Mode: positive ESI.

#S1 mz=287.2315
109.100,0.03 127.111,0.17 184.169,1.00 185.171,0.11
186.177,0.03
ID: Likely carboxymethyl-dimethyl-[3-(octanoylamino)propyl]azanium, CCCCCCCC(=O)NCCC[N+](C)(C)CC(=O)[O-] (C15H30N2O3, [M+H]+). tR 297 s.
Peak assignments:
m/z 184.169 C11H22NO+ (*CCCNC(=O)CCCCCCC)
m/z 127.111 C8H15O+ (*C(=O)CCCCCCC)
Ranked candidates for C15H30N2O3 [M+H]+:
0.82 carboxymethyl-dimethyl-[3-(octanoylamino)propyl]azanium, CCCCCCCC(=O)NCCC[N+](C)(C)CC(=O)[O-]
0.18 something else

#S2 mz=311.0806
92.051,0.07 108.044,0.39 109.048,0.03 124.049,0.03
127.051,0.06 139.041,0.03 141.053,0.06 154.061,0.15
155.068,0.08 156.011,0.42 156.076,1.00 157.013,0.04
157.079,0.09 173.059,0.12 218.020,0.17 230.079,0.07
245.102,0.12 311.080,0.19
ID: Likely Sulfadimethoxine, COc1cc(NS(=O)(=O)c2ccc(N)cc2)nc(OC)n1 (C12H14N4O4S, [M+H]+). Likely class: Benzene and substituted derivatives. tR 314 s.
Peak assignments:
m/z 311.080 C12H15N4O4S+ (precursor)
m/z 245.102 C12H13N4O2+
m/z 156.076 C6H10N3O2+ (*Nc1cc(OC)nc(OC)n1)
m/z 156.011 C6H6NO2S+ (*S(=O)(=O)c1ccc(N)cc1)
m/z 154.061 C6H8N3O2+ (*Nc1cc(OC)nc(OC)n1)
m/z 127.051 C5H7N2O2+
m/z 108.044 C6H6NO+
m/z 92.051 C6H6N+ (*c1ccc(N)cc1)
Ranked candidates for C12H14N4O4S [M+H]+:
0.78 Sulfadimethoxine, COc1cc(NS(=O)(=O)c2ccc(N)cc2)nc(OC)n1
0.09 sulphamoprine, COc1cc(OC)nc(NS(=O)(=O)c2ccc(N)cc2)n1
0.05 Sulfadoxine, COc1ncnc(NS(=O)(=O)c2ccc(N)cc2)c1OC
0.08 something else

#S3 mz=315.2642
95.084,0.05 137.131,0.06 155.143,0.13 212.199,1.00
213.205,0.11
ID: [M+H]+ of C17H34N2O3; best candidate, uncertain: 2-[3-(decanoylamino)propyl-dimethylazaniumyl]acetate, CCCCCCCCCC(=O)NCCC[N+](C)(C)CC(=O)[O-]. tR 351 s.
Peak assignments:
m/z 212.199 C13H26NO+
m/z 155.143 C10H19O+
m/z 137.131 C10H17+
m/z 95.084 C7H11+
Ranked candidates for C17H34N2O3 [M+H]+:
0.54 2-[3-(decanoylamino)propyl-dimethylazaniumyl]acetate, CCCCCCCCCC(=O)NCCC[N+](C)(C)CC(=O)[O-]
0.46 something else

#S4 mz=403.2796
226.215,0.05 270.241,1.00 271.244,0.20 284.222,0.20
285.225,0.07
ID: Likely CCCCCCCCCCCC(=O)N(CCO)CCN(CC(=O)O)CC(=O)O or a close isomer (C20H38N2O6, [M+H]+). Likely class: Carboxylic acids and derivatives. tR 385 s.
Peak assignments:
m/z 284.222 C16H30NO3+
m/z 270.241 C16H32NO2+
m/z 226.215 C14H28NO+
Ranked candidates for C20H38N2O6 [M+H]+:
0.77 CCCCCCCCCCCC(=O)N(CCO)CCN(CC(=O)O)CC(=O)O
0.23 something else

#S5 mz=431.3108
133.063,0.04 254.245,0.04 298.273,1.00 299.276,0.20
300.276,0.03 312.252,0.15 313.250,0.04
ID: [M+H]+ of C22H42N2O6; a weak lead is CCCCCCCCCCCCCC(=O)N(CCO)CCN(CC(=O)O)CC(=O)O or something close to it. Likely class: Carboxylic acids and derivatives. tR 426 s.
Peak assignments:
m/z 313.250 C17H33N2O3+
m/z 312.252 C18H34NO3+
m/z 298.273 C18H36NO2+
Ranked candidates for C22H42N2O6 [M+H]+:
0.68 CCCCCCCCCCCCCC(=O)N(CCO)CCN(CC(=O)O)CC(=O)O
0.32 something else

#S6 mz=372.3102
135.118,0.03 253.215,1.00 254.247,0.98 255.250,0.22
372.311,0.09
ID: Ion formula probably C21H42NO4+. tR 428 s.
Peak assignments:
m/z 372.311 C21H42NO4+ (precursor)
m/z 254.247 C16H32NO+
m/z 253.215 C16H29O2+
Ranked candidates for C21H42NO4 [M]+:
0.11 CCCCCCCCCCCC(CC(=O)OCC[N+](C)(C)C)OC(C)=O (in silico)
0.89 something else

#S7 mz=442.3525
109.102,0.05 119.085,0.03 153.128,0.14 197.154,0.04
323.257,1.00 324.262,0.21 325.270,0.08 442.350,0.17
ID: Tentative formulas, best first: C25H48NO5+ (100% of fragment height). Assuming C25H48NO5+: assigned ions: 325.270 C20H37O3+, 323.257 C20H35O3+, 197.154 C12H21O2+, 153.128 C10H17O+, 109.102 C8H13+. tR 436 s.

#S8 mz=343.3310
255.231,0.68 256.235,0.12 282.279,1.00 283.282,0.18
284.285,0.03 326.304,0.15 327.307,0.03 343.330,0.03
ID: Ion C20H43N2O2+, likely [M+H]+ of C20H42N2O2; structure open. tR 460 s.
Peak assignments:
m/z 343.330 C20H43N2O2+ (precursor)
m/z 326.304 C20H40NO2+
m/z 282.279 C18H36NO+
m/z 255.231 C16H31O2+
Ranked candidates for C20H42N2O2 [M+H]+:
0.30 N-[2-(2-hydroxyethylamino)ethyl]hexadecanamide, CCCCCCCCCCCCCCCC(=O)NCCNCCO
0.09 CCCCCCCCCCCCCCCC(=O)N(CCN)CCO (in silico)
0.61 something else

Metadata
Source given for the study: Homo sapiens
Instrument: maXis
This injection: material: child mattress dust; health: no asthma
Dataset: Mattress Dust
